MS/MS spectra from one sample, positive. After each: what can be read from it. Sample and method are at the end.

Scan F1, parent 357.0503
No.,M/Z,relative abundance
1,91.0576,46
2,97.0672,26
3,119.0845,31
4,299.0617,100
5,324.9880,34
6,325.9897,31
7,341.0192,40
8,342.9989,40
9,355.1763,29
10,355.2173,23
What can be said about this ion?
Unassigned. Retention 4.8 min.

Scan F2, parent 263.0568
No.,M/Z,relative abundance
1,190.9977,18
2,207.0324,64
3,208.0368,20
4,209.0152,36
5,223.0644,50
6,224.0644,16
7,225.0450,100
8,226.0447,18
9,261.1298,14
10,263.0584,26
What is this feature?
Reads as siloxane background ion. Retention 4.8 min.

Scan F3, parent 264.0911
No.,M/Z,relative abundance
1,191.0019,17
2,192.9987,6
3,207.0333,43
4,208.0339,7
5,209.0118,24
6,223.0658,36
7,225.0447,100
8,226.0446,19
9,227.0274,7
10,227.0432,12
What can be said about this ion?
Reads as siloxane background ion. Retention 4.8 min.

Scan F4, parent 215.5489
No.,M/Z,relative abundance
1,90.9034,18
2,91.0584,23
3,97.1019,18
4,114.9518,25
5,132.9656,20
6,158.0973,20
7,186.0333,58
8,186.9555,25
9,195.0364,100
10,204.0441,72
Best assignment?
No confident match or formula. Retention 4.9 min.

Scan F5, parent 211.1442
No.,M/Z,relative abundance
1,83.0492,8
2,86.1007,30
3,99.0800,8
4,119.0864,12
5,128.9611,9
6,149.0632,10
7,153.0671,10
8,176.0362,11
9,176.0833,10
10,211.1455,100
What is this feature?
Ion formula C11H19N2O2+; adduct and structure open. This scan alone may not settle the call. Retention 4.9 min.

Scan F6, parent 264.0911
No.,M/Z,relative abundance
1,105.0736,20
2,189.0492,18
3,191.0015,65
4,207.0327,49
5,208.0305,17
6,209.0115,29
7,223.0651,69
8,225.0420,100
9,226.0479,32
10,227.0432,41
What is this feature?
Reads as siloxane background ion. Retention 4.9 min.

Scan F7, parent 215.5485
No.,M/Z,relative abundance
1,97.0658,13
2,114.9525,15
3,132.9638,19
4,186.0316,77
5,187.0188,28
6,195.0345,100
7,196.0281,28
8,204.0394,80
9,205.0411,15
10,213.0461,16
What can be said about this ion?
Unknown. Retention 4.9 min.

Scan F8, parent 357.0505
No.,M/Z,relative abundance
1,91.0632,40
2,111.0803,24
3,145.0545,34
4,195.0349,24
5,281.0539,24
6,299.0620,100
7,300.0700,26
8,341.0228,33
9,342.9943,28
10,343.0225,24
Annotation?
No annotation. Retention 4.9 min.

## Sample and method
Species: Eggerthella lenta
Instrument: maXis
Preparation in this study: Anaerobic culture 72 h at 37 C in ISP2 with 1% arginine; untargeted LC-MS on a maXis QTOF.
Method: maXis
Setting: anaerobic, 37 C
Medium: ISP2 with 1% arginine
Strain: CC82BHI2
Time: 72 h
Study: UCSF E lenta cultures of 30 isolates
